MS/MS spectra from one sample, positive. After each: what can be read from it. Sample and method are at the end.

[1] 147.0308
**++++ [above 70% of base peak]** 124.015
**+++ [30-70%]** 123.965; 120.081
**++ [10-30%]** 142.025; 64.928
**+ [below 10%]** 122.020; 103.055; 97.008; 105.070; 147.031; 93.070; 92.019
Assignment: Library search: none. Formula: undetermined. tR 8.6 min.

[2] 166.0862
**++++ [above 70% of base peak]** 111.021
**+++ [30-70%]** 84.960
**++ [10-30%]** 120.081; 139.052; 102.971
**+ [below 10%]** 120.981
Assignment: C9H12NO2+; most likely C9H11NO2 as [M+H]+. No structure assigned. Some main peaks are unassigned, so the spectrum may be mixed. tR 8.6 min.

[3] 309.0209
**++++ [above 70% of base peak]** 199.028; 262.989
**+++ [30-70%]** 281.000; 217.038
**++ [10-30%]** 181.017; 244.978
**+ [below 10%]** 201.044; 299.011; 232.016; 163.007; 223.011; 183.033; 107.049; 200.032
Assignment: Likely calcium adduct ion: CaC11H13N2O4S+. (p = 0.67). tR 8.7 min.

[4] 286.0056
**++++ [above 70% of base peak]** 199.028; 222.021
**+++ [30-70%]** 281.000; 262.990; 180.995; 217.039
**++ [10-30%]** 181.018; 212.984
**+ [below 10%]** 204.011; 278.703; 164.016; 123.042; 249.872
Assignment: Reads as metal adduct ion. (p = 0.52). tR 8.7 min.

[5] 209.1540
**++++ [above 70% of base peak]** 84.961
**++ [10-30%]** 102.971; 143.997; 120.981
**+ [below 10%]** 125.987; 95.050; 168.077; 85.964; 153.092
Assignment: Tentative composition C13H21O2+. The call may need more than this one scan. Some main peaks are unassigned, so the spectrum may be mixed. tR 8.8 min.

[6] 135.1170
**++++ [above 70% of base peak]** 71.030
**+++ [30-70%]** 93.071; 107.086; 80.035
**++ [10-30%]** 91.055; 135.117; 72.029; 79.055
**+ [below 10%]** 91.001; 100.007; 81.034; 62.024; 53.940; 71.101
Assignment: Ion formula C10H15+; adduct and structure open. Some main peaks are unassigned, so the spectrum may be mixed. tR 8.9 min.

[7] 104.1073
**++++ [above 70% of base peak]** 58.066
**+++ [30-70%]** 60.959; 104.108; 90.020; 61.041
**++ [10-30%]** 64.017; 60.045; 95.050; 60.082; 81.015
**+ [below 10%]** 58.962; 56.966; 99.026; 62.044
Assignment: C5H14NO+; most likely C5H14NO as [M]+. No structure assigned. tR 9.0 min.

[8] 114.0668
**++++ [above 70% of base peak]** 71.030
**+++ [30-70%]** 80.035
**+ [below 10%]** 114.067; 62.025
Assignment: Tentative composition C4H8N3O+. Some main peaks are unassigned, so the spectrum may be mixed. tR 9.0 min.

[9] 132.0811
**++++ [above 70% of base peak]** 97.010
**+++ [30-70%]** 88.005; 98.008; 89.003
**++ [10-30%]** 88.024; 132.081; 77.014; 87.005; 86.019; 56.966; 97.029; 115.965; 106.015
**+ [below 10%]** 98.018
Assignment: Tentative composition C9H10N+. The call may need more than this one scan. Some main peaks are unassigned, so the spectrum may be mixed. tR 9.0 min.

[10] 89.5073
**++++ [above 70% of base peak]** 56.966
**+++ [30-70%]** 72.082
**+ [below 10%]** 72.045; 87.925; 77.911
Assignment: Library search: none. Formula: undetermined. tR 9.0 min.

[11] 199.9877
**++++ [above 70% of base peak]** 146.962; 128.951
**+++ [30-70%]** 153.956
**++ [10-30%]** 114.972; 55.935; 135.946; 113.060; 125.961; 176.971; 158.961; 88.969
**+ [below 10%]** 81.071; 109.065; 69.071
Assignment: Reads as inorganic or metal-containing ion. (p = 0.80). tR 9.1 min.

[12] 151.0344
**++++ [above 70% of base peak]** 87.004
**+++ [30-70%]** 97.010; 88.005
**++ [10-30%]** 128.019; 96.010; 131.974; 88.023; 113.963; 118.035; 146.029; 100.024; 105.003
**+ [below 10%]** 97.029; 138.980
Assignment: Likely magnesium adduct ion: MgC5H7N2O2+. (p = 0.64). tR 9.1 min.

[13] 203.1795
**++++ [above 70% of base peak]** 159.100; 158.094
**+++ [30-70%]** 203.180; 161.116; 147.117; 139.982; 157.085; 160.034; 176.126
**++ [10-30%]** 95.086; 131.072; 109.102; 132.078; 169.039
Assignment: Ion formula C15H23+; adduct and structure open. Some main peaks are unassigned, so the spectrum may be mixed. tR 9.1 min.

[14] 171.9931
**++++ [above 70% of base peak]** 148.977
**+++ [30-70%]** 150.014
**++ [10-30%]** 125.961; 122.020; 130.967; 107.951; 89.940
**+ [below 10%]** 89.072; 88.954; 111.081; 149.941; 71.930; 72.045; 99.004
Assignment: Reads as inorganic or metal-containing ion. (p = 0.80). tR 9.2 min.

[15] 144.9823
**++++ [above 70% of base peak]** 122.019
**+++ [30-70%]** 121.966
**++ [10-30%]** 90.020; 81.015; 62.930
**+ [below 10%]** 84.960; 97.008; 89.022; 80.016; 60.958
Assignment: Reads as inorganic or metal-containing ion. (p = 0.80). tR 9.2 min.

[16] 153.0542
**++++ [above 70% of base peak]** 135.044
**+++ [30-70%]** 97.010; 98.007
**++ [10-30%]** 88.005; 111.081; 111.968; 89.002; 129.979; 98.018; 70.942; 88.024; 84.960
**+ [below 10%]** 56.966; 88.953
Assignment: C8H9O3+; most likely C8H8O3 as [M+H]+. No structure assigned. Some main peaks are unassigned, so the spectrum may be mixed. tR 9.2 min.

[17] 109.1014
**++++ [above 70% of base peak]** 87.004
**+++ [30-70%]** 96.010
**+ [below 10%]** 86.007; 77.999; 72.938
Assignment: Tentative composition C8H13+. Possibly formed in the source. Some main peaks are unassigned, so the spectrum may be mixed. tR 9.2 min.

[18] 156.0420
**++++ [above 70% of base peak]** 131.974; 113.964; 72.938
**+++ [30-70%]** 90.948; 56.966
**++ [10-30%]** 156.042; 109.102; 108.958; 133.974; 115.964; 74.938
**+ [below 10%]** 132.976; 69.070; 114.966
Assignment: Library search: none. Formula: undetermined. tR 9.3 min.

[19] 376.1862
**++++ [above 70% of base peak]** 217.097 [C12H13N2O2+]
**+++ [30-70%]** 173.107 [C11H13N2+]; 144.081 [C10H10N+]
**++ [10-30%]** 145.076 [C9H9N2+]
**+ [below 10%]** 143.073; 218.099; 229.770; 130.066; 339.651; 188.071; 88.031; 92.079
Assignment: C19H26N3O5+; most likely C19H25N3O5 as [M+H]+. No structure assigned. (p = 0.74). tR 9.3 min.
Candidates for C19H25N3O5 [M+H]+, with the chance of each: 10% CC(C)CC(NC(=O)C(Cc1c[nH]c2ccccc12)N(C)C(=O)O)C(=O)O; 90% not listed

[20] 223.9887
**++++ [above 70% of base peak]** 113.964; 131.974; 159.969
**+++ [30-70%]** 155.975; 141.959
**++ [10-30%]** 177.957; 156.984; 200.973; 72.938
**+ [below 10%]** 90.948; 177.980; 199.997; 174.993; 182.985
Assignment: Reads as inorganic or metal-containing ion. (p = 0.80). tR 9.3 min.

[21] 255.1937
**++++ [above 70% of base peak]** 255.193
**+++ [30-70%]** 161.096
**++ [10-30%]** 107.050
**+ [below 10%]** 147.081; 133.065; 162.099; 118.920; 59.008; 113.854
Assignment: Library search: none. Candidate ion formulas, none certain: C15H27O3+, score 0.09. tR 9.5 min.

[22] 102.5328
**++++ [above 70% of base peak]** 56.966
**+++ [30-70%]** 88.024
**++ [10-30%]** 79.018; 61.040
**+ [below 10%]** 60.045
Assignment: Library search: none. Formula: undetermined. tR 9.5 min.

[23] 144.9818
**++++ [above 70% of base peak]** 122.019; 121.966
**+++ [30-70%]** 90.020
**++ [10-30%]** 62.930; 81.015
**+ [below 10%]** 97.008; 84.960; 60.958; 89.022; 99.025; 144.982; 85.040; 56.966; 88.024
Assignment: Reads as inorganic or metal-containing ion. (p = 0.80). tR 9.6 min.

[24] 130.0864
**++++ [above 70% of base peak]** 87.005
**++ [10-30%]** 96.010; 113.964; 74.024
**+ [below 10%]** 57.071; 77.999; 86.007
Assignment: C6H12NO2+; most likely C6H11NO2 as [M+H]+. No structure assigned. Some main peaks are unassigned, so the spectrum may be mixed. tR 9.6 min.

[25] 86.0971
**++++ [above 70% of base peak]** 69.071 [C5H9+ (loss of NH3)]; 86.097 [C5H12N+ precursor]
**+++ [30-70%]** 57.058
**++ [10-30%]** 59.061; 58.066 [C3H8N+ (loss of C2H4)]; 69.034
**+ [below 10%]** 82.982
Assignment: C5H12N+; most likely C5H11N as [M+H]+. No structure assigned. (p = 0.79). tR 9.6 min.

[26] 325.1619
**++++ [above 70% of base peak]** 193.084 [C9H14NaO3+]
**+++ [30-70%]** 181.084 [C8H14NaO3+]; 149.096 [C10H13O+]
**++ [10-30%]** 325.163 [C15H26NaO6+ precursor]; 183.063 [C7H12NaO4+]
**+ [below 10%]** 212.218
Assignment: Tentative composition C15H26NaO6+. (p = 0.87). tR 9.7 min.

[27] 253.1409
**++++ [above 70% of base peak]** 165.089 [C8H14NaO2+ (loss of C4H8O2)]
**++ [10-30%]** 123.042 [C5H8NaO2+]; 253.141 [C12H22NaO4+ precursor]; 107.050 [C7H7O+]
**+ [below 10%]** 166.094; 235.132 [C12H20NaO3+ (loss of H2O)]; 131.086 [C10H11+]; 70.020
Assignment: Tentative composition C12H22NaO4+. (p = 0.73). tR 9.7 min.
Candidates for C12H22O4 [M+Na]+, with the chance of each: 14% Diisopropyl adipate, CC(C)OC(=O)CCCCC(=O)OC(C)C; 86% not listed

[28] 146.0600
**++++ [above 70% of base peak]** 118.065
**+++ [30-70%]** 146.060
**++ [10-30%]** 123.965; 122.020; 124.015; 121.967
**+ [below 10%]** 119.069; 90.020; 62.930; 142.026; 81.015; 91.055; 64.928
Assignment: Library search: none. Candidate ion formulas, none certain: C9H8NO+, score 0.33. Losses from the precursor: CO to 118.065. Low-mass fragments fit 118.065 C8H8N+. tR 9.7 min.

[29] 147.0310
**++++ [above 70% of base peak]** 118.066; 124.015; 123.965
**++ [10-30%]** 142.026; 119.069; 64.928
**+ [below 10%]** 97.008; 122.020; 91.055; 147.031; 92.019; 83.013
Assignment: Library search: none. Formula: undetermined. tR 9.7 min.

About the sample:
Organism: Equus caballus
Method: dd-MS2 acquisition
Material: blood plasma
Data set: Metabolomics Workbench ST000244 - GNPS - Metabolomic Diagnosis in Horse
